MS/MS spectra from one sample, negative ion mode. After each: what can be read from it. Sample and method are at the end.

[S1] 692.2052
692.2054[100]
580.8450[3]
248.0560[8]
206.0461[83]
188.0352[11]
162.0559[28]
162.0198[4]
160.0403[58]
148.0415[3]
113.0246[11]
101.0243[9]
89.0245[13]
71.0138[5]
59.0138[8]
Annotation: Tentative formulas, best first: C28H38NO19- (score 0.60, explains 84%). Assuming C28H38NO19-: main product ions: 248.0560 C12H10NO5-, 206.0461 C10H8NO4-, 188.0352 C10H6NO3-, 162.0559 C9H8NO2-, 160.0403 C9H6NO2-, 113.0246 C5H5O3-, 101.0243 C4H5O3-, 89.0245 C3H5O3-, 71.0138 C3H3O2-, 59.0138 C2H3O2-. Collision energy 27.5.

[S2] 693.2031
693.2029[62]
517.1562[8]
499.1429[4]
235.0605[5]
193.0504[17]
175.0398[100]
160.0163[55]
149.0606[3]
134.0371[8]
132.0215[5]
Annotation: [M-H]- of C32H38O17; a weak lead is Securoside A, COc1cc(C=CC(=O)OCC2OC(OC3(CO)OC(CO)C(O)C3OC(=O)C=Cc3ccc(O)c(OC)c3)C(O)C(O)C2O)ccc1O or something close to it. Estimated probability 0.50. Collision energy 27.5.
Fragment ions: 175.0398: C10H7O3-; 193.0504: C10H9O4-; 235.0605: C12H11O5-; 517.1562: C22H29O14-; 693.2029: precursor

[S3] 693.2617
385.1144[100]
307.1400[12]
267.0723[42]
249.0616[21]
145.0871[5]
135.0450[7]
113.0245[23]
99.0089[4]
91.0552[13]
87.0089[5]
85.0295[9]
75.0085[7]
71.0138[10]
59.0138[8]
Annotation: Tentative formulas, best first: C30H45O18- (score 0.82, explains 98%); C31H49O13S2- (score 0.08, explains 98%). Assuming C30H45O18-: assigned ions: 385.1144 C17H21O10-, 307.1400 C13H23O8-, 267.0723 C9H15O9-, 249.0616 C9H13O8-, 145.0871 C7H13O3-, 135.0450 C8H7O2-, 113.0245 C5H5O3-, 99.0089 C4H3O3-, 91.0552 C7H7-, 87.0089 C3H3O3-, 85.0295 C4H5O2-, 75.0085 C2H3O3-, 71.0138 C3H3O2-, 59.0138 C2H3O2-. Collision energy 27.5.

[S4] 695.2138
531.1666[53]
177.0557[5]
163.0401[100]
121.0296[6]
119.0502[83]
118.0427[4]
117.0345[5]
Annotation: Ion formula probably C39H35O12-. Estimated probability 0.74. Collision energy 27.5.
Fragment ions: 117.0345: C8H5O-; 119.0502: C8H7O-; 121.0296: C7H5O2-; 163.0401: C9H7O3-; 177.0557: C10H9O3-; 531.1666: C30H27O9-

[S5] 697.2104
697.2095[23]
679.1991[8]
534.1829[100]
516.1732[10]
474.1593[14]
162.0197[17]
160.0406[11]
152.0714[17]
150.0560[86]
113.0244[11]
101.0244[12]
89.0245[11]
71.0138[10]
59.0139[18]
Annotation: Fragments with one fitting formula: 113.0244 C5H5O3-, 101.0244 C4H5O3-, 89.0245 C3H5O3-, 71.0138 C3H3O2-, 59.0139 C2H3O2-. Tentative formulas, best first: C30H37N2O17- (score 0.49, explains 100%). Collision energy 27.5.

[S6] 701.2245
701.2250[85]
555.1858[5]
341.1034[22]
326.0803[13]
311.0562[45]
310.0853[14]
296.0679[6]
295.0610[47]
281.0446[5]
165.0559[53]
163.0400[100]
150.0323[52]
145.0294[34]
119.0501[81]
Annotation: Ion formula probably C38H37O13-. Estimated probability 0.65. Collision energy 27.5.
Fragment ions: 119.0501: C8H7O-; 145.0294: C9H5O2-; 150.0323: C8H6O3-•; 163.0400: C9H7O3-; 165.0559: C9H9O3-; 281.0446: C16H9O5-; 295.0610: C17H11O5-; 310.0853: C18H14O5-•; 311.0562: C17H11O6-; 326.0803: C18H14O6-•; 341.1034: C19H17O6-; 555.1858: C29H31O11-; 701.2250: precursor

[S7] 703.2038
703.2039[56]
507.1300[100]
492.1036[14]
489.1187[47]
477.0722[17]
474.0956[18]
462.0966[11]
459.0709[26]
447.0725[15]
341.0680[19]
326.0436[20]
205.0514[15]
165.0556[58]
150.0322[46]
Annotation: Tentative formulas, best first: C25H39N2O21- (score 0.15, explains 97%). Collision energy 27.5.

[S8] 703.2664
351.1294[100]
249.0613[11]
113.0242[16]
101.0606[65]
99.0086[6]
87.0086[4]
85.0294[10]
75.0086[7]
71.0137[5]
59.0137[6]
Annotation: Possibly a dimer of the ion at 351.1294. Tentative formulas, best first: C28H47O20- (score 0.66, explains 98%); C39H44O10P- (score 0.24, explains 98%); C29H43N4O16- (score 0.09, explains 100%). Assuming C28H47O20-: fragments: 351.1294 C14H23O10-, 249.0613 C9H13O8-, 113.0242 C5H5O3-, 101.0606 C5H9O2-, 99.0086 C4H3O3-, 85.0294 C4H5O2-, 75.0086 C2H3O3-, 71.0137 C3H3O2-, 59.0137 C2H3O2-. Collision energy 27.5.

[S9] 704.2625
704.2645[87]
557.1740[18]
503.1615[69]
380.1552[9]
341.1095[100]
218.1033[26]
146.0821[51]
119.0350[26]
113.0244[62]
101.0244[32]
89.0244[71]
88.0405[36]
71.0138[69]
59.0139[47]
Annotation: Fragments with one fitting formula: 146.0821 C6H12NO3-, 113.0244 C5H5O3-, 101.0244 C4H5O3-, 89.0244 C3H5O3-, 88.0405 C3H6NO2-, 71.0138 C3H3O2-, 59.0139 C2H3O2-. Possible markers: 113.0244 (hexuronic acid or hexose fragment), 89.0244 (lactate). Collision energy 27.5.

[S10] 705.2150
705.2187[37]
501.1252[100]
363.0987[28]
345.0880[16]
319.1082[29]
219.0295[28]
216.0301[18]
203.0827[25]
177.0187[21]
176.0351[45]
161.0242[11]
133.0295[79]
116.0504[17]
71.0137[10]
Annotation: Fragments with one fitting formula: 116.0504 C8H6N-, 71.0137 C3H3O2-. Collision energy 27.5.

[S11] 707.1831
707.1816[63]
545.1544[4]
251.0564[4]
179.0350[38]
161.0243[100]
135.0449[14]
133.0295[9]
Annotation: Likely formula C32H36O18 ([M-H]-, ion C32H35O18-). Estimated probability 0.85. Collision energy 27.5.
Fragment ions: 133.0295: C8H5O2-; 135.0449: C8H7O2-; 161.0243: C9H5O3-; 179.0350: C9H7O4-; 707.1816: precursor

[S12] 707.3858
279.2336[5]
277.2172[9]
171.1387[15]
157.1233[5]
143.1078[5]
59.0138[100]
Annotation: Tentative formulas, best first: C34H59O15- (score 0.85, explains 88%). Assuming C34H59O15-: fragment formulas: 279.2336 C18H31O2-, 277.2172 C18H29O2-, 171.1387 C10H19O2-, 157.1233 C9H17O2-, 143.1078 C8H15O2-, 59.0138 C2H3O2-. Collision energy 27.5.

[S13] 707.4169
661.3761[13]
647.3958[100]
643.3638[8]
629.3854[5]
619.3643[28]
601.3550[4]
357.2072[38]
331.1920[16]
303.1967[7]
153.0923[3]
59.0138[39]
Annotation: Ion formula probably C42H59O9-. Estimated probability 0.76. Collision energy 27.5.
Fragment ions: 59.0138: C2H3O2-; 303.1967: C19H27O3-; 331.1920: C20H27O4-; 357.2072: C22H29O4-; 619.3643: C38H51O7- (C4H8O2 lost); 629.3854: C40H53O6- (C2H6O3 lost); 643.3638: C40H51O7- (C2H8O2 lost); 647.3958: C40H55O7- (C2H4O2 lost); 661.3761: C40H53O8- (C2H6O lost)

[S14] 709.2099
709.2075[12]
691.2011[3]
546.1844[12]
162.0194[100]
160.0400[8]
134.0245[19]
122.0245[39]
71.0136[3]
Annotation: Tentative formulas, best first: C31H37N2O17- (score 0.09, explains 100%). Collision energy 27.5.

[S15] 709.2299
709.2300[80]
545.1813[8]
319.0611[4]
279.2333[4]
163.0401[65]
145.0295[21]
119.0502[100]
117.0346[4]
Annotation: Likely formula C40H38O12 ([M-H]-, ion C40H37O12-). Estimated probability 0.87. Collision energy 27.5.
Fragment ions: 119.0502: C8H7O-; 145.0295: C9H5O2-; 163.0401: C9H7O3-; 545.1813: C31H29O9-; 709.2300: precursor

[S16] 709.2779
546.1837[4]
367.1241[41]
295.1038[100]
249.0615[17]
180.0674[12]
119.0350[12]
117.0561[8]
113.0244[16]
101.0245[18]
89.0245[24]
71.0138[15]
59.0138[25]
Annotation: Fragments with one fitting formula: 117.0561 C5H9O3-, 113.0244 C5H5O3-, 101.0245 C4H5O3-, 89.0245 C3H5O3-, 71.0138 C3H3O2-, 59.0138 C2H3O2-. Possible markers: 113.0244 (hexuronic acid or hexose fragment), 89.0245 (lactate). Tentative formulas, best first: C28H45N4O17- (score 0.42, explains 96%). Collision energy 27.5.

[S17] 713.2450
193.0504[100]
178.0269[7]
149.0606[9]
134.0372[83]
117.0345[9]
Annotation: Likely formula C36H42O15 ([M-H]-, ion C36H41O15-). Estimated probability 0.76. Collision energy 27.5.
Fragment ions: 117.0345: C8H5O-; 134.0372: C8H6O2-•; 149.0606: C9H9O2-; 193.0504: C10H9O4-

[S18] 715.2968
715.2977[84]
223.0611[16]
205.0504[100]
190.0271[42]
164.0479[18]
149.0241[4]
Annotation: Ion formula probably C37H47O14-. Estimated probability 0.55. Collision energy 27.5.
Fragment ions: 149.0241: C8H5O3-; 164.0479: C9H8O3-•; 190.0271: C10H6O4-•; 205.0504: C11H9O4-; 223.0611: C11H11O5-; 715.2977: precursor

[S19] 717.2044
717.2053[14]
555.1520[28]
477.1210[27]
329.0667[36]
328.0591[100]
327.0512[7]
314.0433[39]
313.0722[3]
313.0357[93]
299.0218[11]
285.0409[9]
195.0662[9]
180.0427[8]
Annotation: Likely formula C34H38O17 ([M-H]-, ion C34H37O17-). Estimated probability 0.71. Collision energy 27.5.
Fragment ions: 195.0662: C10H11O4-; 285.0409: C15H9O6-; 313.0357: C16H9O7-; 314.0433: C16H10O7-•; 327.0512: C17H11O7-; 328.0591: C17H12O7-•; 329.0667: C17H13O7-; 477.1210: C26H21O9-; 555.1520: C28H27O12-; 717.2053: precursor

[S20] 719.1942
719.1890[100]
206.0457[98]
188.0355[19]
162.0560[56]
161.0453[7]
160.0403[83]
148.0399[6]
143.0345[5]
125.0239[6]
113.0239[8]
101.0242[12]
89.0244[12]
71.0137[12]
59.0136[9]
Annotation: Tentative formulas, best first: C32H35N2O17- (score 0.59, explains 100%). If right, neutral C32H36N2O17, [M-H]-. Assuming C32H35N2O17-: main product ions: 206.0457 C10H8NO4-, 188.0355 C10H6NO3-, 162.0560 C9H8NO2-, 160.0403 C9H6NO2-, 148.0399 C8H6NO2-, 143.0345 C6H7O4-, 125.0239 C6H5O3-, 113.0239 C5H5O3-, 101.0242 C4H5O3-, 89.0244 C3H5O3-, 71.0137 C3H3O2-, 59.0136 C2H3O2-. Collision energy 27.5.

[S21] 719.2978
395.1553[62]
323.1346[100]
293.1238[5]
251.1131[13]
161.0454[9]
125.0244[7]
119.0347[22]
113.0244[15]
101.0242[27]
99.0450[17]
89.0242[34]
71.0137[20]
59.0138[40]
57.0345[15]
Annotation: Fragments with one fitting formula: 125.0244 C6H5O3-, 113.0244 C5H5O3-, 101.0242 C4H5O3-, 99.0450 C5H7O2-, 89.0242 C3H5O3-, 71.0137 C3H3O2-, 59.0138 C2H3O2-, 57.0345 C3H5O-. Possible markers: 89.0242 (lactate). Tentative formulas, best first: C30H47N4O16- (score 0.26, explains 100%). Collision energy 27.5.

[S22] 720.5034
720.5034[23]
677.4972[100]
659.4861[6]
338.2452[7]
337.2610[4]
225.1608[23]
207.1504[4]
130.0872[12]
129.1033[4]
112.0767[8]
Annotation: Losses from the precursor: HNCO to 677.4972. Fragments with one fitting formula: 130.0872 C6H12NO2-, 112.0767 C6H10NO-. Collision energy 27.5.

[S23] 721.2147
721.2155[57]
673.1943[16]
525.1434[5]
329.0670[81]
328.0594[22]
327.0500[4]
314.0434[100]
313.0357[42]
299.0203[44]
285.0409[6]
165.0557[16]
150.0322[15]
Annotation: Tentative formulas, best first: C37H37O15- (score 0.48, explains 91%); C25H41N2O22- (score 0.18, explains 97%). Collision energy 27.5.

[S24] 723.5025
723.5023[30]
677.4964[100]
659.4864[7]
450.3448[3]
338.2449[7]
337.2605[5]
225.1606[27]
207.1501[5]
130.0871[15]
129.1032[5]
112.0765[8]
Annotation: Ion formula probably C37H67N6O8-. Estimated probability 0.73. Collision energy 27.5.
Fragment ions: 112.0765: C6H10NO-; 129.1032: C6H13N2O-; 130.0871: C6H12NO2-; 207.1501: C12H19N2O-; 225.1606: C12H21N2O2-; 338.2449: C18H32N3O3-; 659.4864: C36H63N6O5- (CH2O2 + H2O lost); 677.4964: C36H65N6O6- (CH2O2 lost); 723.5023: precursor

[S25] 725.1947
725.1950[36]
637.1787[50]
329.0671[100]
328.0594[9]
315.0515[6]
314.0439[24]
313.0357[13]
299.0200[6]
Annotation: Ion formula probably C32H37O19-. Estimated probability 0.88. Collision energy 27.5.
Fragment ions: 313.0357: C16H9O7-; 314.0439: C16H10O7-•; 315.0515: C16H11O7-; 329.0671: C17H13O7-; 637.1787: C29H33O16- (C3H4O3 lost); 725.1950: precursor

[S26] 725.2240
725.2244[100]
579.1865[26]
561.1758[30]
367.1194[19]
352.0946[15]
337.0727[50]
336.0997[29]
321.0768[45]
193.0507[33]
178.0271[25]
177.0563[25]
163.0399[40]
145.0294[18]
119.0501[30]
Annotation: Ion formula probably C40H37O13-. Estimated probability 0.57. Collision energy 27.5.
Chance of each structure: COc1cc(C2OC(c3cc(OC)c(O)c(OC)c3)C(COC(=O)C=Cc3ccc(O)cc3)C2COC(=O)C=Cc2ccc(O)cc2)cc(C=O)c1O as [M-H]-, p=8%; Boehmenan K, COc1cc(C=CC(=O)OCC2c3cc(C=CCOC(=O)C=Cc4ccc(O)cc4)cc(OC)c3OC2c2ccc(O)c(OC)c2)ccc1O as [M+HCOO]-, p=3%; not listed, p=89%
Fragment ions: 119.0501: C8H7O-; 145.0294: C9H5O2-; 163.0399: C9H7O3-; 177.0563: C10H9O3-; 178.0271: C9H6O4-•; 193.0507: C10H9O4-; 321.0768: C19H13O5-; 336.0997: C20H16O5-•; 337.0727: C19H13O6-; 352.0946: C20H16O6-•; 367.1194: C21H19O6-; 561.1758: C31H29O10-; 579.1865: C31H31O11-; 725.2244: precursor

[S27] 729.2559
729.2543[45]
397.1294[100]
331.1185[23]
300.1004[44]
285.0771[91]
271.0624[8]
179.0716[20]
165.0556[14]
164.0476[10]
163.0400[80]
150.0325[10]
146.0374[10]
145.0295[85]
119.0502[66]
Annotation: Ion formula probably C40H41O13-. Estimated probability 0.55. Collision energy 27.5.
Fragment ions: 119.0502: C8H7O-; 145.0295: C9H5O2-; 150.0325: C8H6O3-•; 163.0400: C9H7O3-; 165.0556: C9H9O3-; 179.0716: C10H11O3-; 271.0624: C15H11O5-; 285.0771: C16H13O5-; 300.1004: C17H16O5-•; 331.1185: C18H19O6-; 397.1294: C22H21O7-; 729.2543: precursor

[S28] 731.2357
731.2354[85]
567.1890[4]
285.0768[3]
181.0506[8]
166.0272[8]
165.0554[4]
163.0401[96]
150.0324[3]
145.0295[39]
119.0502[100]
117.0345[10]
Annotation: Likely formula C39H40O14 ([M-H]-, ion C39H39O14-). Estimated probability 0.74. Collision energy 27.5.
Fragment ions: 117.0345: C8H5O-; 119.0502: C8H7O-; 145.0295: C9H5O2-; 163.0401: C9H7O3-; 165.0554: C9H9O3-; 181.0506: C9H9O4-; 567.1890: C30H31O11-; 731.2354: precursor

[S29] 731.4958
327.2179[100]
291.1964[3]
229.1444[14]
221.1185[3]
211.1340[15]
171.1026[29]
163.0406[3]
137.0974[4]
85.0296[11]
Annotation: Tentative formulas, best first: C39H71O12- (score 0.62, explains 93%). Assuming C39H71O12-: assigned ions: 327.2179 C18H31O5-, 229.1444 C12H21O4-, 211.1340 C12H19O3-, 171.1026 C9H15O3-, 85.0296 C4H5O2-. Collision energy 27.5.

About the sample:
Source given for the study: Oryza sativa
MS platform: Q Exactive
Study: Reference metabolome of Oryza sativa, several tissues, redundant spectra removed
